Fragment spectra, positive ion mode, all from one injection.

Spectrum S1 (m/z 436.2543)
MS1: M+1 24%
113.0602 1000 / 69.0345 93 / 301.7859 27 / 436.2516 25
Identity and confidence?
Ion C20H38NO9+, likely [M+NH4]+ of C20H34O9; structure open. Class: Carboxylic acids and derivatives. Retention 7.9 min. CE 40.
Fragment ions: 436.2516 C20H38NO9+ (precursor); 113.0602 C6H9O2+; 69.0345 C4H5O+
Possible structures for C20H34O9 [M+NH4]+ (probability): C=C(C)C(=O)OCCOCCOCCOCCOCCOCCOC(=O)C(=C)C (0.57); not listed (0.43)

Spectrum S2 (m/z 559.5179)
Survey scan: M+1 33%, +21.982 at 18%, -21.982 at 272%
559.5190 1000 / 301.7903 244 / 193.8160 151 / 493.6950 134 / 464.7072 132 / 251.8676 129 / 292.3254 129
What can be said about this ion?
Reads as inorganic or metal-containing ion. Retention 7.9 min. CE 40.

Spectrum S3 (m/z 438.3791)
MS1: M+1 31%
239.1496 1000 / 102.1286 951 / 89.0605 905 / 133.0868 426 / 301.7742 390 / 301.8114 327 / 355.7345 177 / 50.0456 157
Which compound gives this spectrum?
Best ion formula, uncertain: C23H52NO6+. Class: Organooxygen compounds. Retention 7.9 min. CE 40.
Fragment ions: 239.1496 C10H23O6+ loss of C13H29N

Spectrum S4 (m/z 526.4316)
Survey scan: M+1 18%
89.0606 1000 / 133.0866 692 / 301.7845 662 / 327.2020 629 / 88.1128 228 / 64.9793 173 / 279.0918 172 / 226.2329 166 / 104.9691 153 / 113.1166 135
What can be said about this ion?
Best ion formula, uncertain: C27H60NO8+. Retention 7.8 min. CE 40.

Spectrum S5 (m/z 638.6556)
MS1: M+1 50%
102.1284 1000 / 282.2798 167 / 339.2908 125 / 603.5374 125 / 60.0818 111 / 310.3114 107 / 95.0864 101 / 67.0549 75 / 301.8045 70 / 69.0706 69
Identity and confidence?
Small ions: 102.1284 C6H16N+, 95.0864 C7H11+, 69.0706 C5H9+, 67.0549 C5H7+. Ranked ion formulas (unconfirmed): C40H84N3O2+ 0.42. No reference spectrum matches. Retention 7.9 min. CE 40.

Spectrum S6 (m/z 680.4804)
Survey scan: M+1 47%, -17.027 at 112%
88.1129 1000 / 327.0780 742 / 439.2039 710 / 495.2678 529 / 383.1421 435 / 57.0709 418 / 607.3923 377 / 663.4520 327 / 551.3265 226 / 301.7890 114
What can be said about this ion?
Best ion formula, uncertain: C42H67NO4P+. Retention 7.8 min. CE 40.

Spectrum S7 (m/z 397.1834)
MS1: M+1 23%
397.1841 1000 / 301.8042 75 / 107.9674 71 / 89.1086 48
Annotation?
The ion is C18H30NaO8+. This ion alone may not settle the call. Retention 7.9 min. CE 40.

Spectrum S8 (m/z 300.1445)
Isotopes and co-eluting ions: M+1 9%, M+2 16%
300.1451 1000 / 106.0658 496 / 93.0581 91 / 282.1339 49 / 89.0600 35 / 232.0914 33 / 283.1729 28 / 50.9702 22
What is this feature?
Ranked ion formulas (unconfirmed): C14H22NO6+ 0.88. Top candidate: [M+H]+ of C14H21NO6. Assuming C14H22NO6+: fragments: 106.0658 C7H8N+, 89.0600 C4H9O2+. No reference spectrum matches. Retention 7.9 min. CE 40.

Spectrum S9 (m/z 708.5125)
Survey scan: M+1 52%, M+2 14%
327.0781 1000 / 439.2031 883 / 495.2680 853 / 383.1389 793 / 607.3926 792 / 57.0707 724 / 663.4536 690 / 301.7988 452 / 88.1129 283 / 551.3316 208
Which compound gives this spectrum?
Small ions: 88.1129 C5H14N+, 57.0707 C4H9+. Formula: undetermined. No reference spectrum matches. Retention 7.9 min. CE 40.

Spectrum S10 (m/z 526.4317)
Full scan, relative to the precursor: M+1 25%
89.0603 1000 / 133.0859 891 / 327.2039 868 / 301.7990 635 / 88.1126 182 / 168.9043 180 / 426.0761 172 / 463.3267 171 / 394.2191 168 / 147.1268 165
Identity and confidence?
Ion C27H60NO8+, likely [M+NH4]+ of C27H56O8; structure open. Class: Organooxygen compounds. This scan alone may not settle the call. Retention 7.9 min. CE 40.
Fragment ions: 327.2039 C14H31O8+ loss of C13H29N
Possible structures for C27H56O8 [M+NH4]+ (probability): CCCCCCCCCCCCCOCCOCCOCCOCCOCCOCCOCCO (0.17); CCCCCCCCCCCC(C)OCCOCCOCCOCCOCCOCCOCCO (in silico) (0.09); not listed (0.74)

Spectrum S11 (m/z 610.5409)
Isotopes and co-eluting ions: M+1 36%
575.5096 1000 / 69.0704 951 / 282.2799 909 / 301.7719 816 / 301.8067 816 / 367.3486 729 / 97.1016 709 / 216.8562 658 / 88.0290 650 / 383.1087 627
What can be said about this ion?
Best ion formula, uncertain: C37H72NO5+. Some main peaks are unassigned, so the spectrum may be mixed. Retention 7.9 min. CE 40.

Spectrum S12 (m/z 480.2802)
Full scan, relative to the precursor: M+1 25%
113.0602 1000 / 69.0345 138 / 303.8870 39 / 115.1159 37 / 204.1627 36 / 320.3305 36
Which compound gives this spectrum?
Best ion formula, uncertain: C22H42NO10+. Retention 7.9 min. CE 40.
Fragment ions: 113.0602 C6H9O2+; 69.0345 C4H5O+
Possible structures for C22H38O10 [M+NH4]+ (probability): C=C(C)C(=O)OCCOCCOCCOCCOCCOCCOCCOC(=O)C(=C)C (0.20); CCC1CC(O)C(OC2CC(O)C(OC3CC(O)C(OC(C)=O)C(C)O3)C(C)O2)C(C)O1 (0.05); C=C(C)C(=O)OCCOC(C)OCCOCCOCCOC(C)OCCOC(=O)C(=C)C (0.04); not listed (0.71)

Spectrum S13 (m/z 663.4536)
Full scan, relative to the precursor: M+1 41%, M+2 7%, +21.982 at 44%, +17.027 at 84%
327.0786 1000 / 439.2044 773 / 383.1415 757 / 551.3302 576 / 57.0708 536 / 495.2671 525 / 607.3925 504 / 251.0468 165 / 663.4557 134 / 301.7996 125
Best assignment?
Formula: undetermined. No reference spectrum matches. Retention 7.9 min. CE 40.

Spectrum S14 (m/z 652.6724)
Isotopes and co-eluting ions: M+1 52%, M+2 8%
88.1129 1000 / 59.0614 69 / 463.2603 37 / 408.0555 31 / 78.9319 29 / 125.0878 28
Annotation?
Small ions: 88.1129 C5H14N+. Ranked ion formulas (unconfirmed): C41H86N3O2+ 0.13. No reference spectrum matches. Retention 7.9 min. CE 40.

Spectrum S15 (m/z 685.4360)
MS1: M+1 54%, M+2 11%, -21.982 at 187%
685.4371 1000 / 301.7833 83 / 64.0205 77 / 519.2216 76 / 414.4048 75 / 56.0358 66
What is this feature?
The ion is C42H63NaO4P+. This ion alone may not settle the call. Retention 7.9 min. CE 40.

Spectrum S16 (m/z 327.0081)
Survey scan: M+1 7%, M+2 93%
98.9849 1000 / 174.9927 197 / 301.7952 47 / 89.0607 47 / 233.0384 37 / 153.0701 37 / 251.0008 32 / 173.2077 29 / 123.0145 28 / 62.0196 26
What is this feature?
Best ion formula, uncertain: C9H19Cl3O4P+. Retention 7.9 min. CE 40.

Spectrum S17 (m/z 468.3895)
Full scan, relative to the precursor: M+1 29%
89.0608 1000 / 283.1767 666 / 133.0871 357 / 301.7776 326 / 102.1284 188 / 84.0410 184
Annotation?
Ion C24H54NO7+, likely [M+NH4]+ of C24H50O7; structure open. Class: Organooxygen compounds. Retention 7.9 min. CE 40.
Fragment ions: 283.1767 C12H27O7+ loss of C12H27N
Possible structures for C24H50O7 [M+NH4]+ (probability): Hexaethylene glycol monododecyl ether, CCCCCCCCCCCCOCCOCCOCCOCCOCCOCCO (0.14); CCCCCCCCCCC(C)OCCOCCOCCOCCOCCOCCO (in silico) (0.10); CC(C)CC(C)CC(CC(C)C)OCCOCCOCCOCCOCCOCCO (0.05); not listed (0.71)

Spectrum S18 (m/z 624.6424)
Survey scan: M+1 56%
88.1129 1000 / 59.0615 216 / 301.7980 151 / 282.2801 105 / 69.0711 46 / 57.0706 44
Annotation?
Small ions: 88.1129 C5H14N+. Ranked ion formulas (unconfirmed): C44H82N+ 0.11. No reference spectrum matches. Retention 7.9 min. CE 40.

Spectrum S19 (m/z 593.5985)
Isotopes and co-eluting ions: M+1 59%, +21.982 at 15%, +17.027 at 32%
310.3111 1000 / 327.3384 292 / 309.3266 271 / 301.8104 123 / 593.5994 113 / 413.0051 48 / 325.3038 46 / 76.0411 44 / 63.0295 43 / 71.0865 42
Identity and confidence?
Best ion formula, uncertain: C38H77N2O2+. The call may need more than this one scan. Retention 7.8 min. CE 40.

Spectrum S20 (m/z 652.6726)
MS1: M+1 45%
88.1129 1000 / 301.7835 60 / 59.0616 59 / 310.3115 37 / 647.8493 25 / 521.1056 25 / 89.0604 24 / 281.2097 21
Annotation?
Small ions: 88.1129 C5H14N+. Ranked ion formulas (unconfirmed): C41H86N3O2+ 0.15. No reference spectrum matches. Retention 7.8 min. CE 40.

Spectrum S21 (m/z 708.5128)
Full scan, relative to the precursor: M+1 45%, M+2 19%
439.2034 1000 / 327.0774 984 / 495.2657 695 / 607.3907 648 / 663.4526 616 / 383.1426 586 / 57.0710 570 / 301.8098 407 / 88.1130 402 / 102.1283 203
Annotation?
Small ions: 102.1283 C6H16N+, 88.1130 C5H14N+. Formula: undetermined. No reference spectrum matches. Retention 7.8 min. CE 40.

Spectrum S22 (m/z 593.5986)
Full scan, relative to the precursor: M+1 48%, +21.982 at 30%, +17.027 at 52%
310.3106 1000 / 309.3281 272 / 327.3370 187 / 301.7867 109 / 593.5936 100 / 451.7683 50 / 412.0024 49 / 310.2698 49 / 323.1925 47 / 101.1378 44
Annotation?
Best ion formula, uncertain: C38H77N2O2+. The call may need more than this one scan. Retention 7.9 min. CE 40.

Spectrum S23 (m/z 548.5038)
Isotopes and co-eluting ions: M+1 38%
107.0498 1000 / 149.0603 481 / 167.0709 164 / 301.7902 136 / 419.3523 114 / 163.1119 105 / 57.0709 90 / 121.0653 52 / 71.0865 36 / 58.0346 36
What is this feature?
[M+NH4]+ of C35H62O3; probably Irganox 1076, CCCCCCCCCCCCCCCCCCOC(=O)CCc1cc(C(C)(C)C)c(O)c(C(C)(C)C)c1 or a near isomer. Class: Fatty Acyls. Retention 7.9 min. CE 40.
Fragment ions: 167.0709 C9H11O3+; 163.1119 C11H15O+; 149.0603 C9H9O2+; 121.0653 C8H9O+; 107.0498 C7H7O+; 57.0709 C4H9+
Possible structures for C35H62O3 [M+NH4]+ (probability): Irganox 1076, CCCCCCCCCCCCCCCCCCOC(=O)CCc1cc(C(C)(C)C)c(O)c(C(C)(C)C)c1 (0.79); not listed (0.21)

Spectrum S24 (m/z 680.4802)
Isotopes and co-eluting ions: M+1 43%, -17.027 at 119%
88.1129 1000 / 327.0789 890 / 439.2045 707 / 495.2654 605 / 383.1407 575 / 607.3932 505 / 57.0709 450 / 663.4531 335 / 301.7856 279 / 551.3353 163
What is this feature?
The ion is C42H67NO4P+. This ion alone may not settle the call. Retention 7.9 min. CE 40.

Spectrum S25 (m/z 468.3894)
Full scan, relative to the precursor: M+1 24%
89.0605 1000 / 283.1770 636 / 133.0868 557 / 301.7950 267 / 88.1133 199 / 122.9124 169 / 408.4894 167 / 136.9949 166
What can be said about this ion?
Ion C24H54NO7+, likely [M+NH4]+ of C24H50O7; structure open. Class: Organooxygen compounds. Retention 7.8 min. CE 40.
Fragment ions: 283.1770 C12H27O7+ loss of C12H27N
Possible structures for C24H50O7 [M+NH4]+ (probability): Hexaethylene glycol monododecyl ether, CCCCCCCCCCCCOCCOCCOCCOCCOCCOCCO (0.14); CCCCCCCCCCC(C)OCCOCCOCCOCCOCCOCCO (in silico) (0.10); CC(C)CC(C)CC(CC(C)C)OCCOCCOCCOCCOCCOCCO (0.05); not listed (0.71)

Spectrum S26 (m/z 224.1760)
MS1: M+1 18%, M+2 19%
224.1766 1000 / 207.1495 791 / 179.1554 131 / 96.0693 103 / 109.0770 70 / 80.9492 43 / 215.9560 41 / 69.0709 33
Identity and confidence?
The ion is C12H22N3O+. Retention 7.9 min. CE 40.

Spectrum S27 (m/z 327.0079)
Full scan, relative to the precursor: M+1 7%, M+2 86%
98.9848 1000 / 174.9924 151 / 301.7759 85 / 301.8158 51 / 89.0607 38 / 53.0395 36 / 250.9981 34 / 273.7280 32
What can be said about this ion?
Best ion formula, uncertain: C9H19Cl3O4P+. Class: Organic phosphoric acids and derivatives. Retention 7.9 min. CE 40.
Possible structures for C9H18Cl3O4P [M+H]+ (probability): Tris(1-chloro-2-propyl)phosphate, CC(CCl)OP(=O)(OC(C)CCl)OC(C)CCl (0.30); Tris(2-chloropropyl) phosphate, CC(Cl)COP(=O)(OCC(C)Cl)OCC(C)Cl (0.04); not listed (0.66)

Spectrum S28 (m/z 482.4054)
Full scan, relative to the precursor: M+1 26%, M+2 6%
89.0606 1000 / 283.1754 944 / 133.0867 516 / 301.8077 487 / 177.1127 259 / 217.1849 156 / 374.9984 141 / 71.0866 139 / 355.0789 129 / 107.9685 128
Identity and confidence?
The ion is C25H56NO7+. This scan alone may not settle the call. Retention 7.9 min. CE 40.

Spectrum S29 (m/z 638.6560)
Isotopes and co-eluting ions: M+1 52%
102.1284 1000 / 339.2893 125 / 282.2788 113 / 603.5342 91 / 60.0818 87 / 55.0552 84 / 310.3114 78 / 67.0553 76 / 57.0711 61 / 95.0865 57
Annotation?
Small ions: 102.1284 C6H16N+, 95.0865 C7H11+. Formula: undetermined. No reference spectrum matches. Retention 7.9 min. CE 40.

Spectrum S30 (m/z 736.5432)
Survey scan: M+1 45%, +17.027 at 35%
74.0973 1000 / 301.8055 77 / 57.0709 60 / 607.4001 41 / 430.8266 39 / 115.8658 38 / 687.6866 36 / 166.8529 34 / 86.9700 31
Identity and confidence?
Small ions: 74.0973 C4H12N+. Ranked ion formulas (unconfirmed): C46H75NO4P+ 0.14. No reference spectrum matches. Retention 7.9 min. CE 40.

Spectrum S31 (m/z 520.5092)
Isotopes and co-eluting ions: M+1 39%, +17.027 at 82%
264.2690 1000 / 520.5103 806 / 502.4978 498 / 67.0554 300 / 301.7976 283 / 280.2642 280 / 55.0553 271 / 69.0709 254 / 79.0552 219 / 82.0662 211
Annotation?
The ion is C34H66NO2+. Retention 7.9 min. CE 40.
Fragment ions: 520.5103 C34H66NO2+ (precursor); 82.0662 C5H8N+; 79.0552 C6H7+; 69.0709 C5H9+; 67.0554 C5H7+; 55.0553 C4H7+

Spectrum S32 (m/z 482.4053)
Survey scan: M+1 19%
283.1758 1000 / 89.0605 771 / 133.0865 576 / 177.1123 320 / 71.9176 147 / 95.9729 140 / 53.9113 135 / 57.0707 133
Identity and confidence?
Ion C25H56NO7+, likely [M+NH4]+ of C25H52O7; structure open. Class: Organooxygen compounds. Retention 7.9 min. CE 40.
Fragment ions: 57.0707 C4H9+
Possible structures for C25H52O7 [M+NH4]+ (probability): CCCCCCCCCCCCCOCCOCCOCCOCCOCCOCCO (0.28); CCCCCCCCCCCC(C)OCCOCCOCCOCCOCCOCCO (in silico) (0.06); not listed (0.66)

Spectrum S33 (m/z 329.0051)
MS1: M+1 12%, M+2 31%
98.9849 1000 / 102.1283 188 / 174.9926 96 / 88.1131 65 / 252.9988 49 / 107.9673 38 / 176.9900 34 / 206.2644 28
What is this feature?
Best ion formula, uncertain: C9H19Cl3O4P+. What was isolated is the M+2 isotope of that ion. Retention 7.9 min. CE 40.

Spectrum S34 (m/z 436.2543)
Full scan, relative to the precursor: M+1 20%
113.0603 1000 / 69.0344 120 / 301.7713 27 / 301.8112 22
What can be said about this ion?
[M+NH4]+ of C20H34O9; best candidate, uncertain: C=C(C)C(=O)OCCOCCOCCOCCOCCOCCOC(=O)C(=C)C. Class: Carboxylic acids and derivatives. Retention 7.8 min. CE 40.
Fragment ions: 113.0603 C6H9O2+; 69.0344 C4H5O+
Possible structures for C20H34O9 [M+NH4]+ (probability): C=C(C)C(=O)OCCOCCOCCOCCOCCOCCOC(=O)C(=C)C (0.68); not listed (0.32)

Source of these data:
Acquired on: Thermo Q Exactive HF hybrid Orbitrap
Study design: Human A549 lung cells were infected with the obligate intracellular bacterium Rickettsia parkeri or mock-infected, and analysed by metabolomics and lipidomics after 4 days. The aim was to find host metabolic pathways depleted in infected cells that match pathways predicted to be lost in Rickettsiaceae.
Sample metadata: run type: blank
Study: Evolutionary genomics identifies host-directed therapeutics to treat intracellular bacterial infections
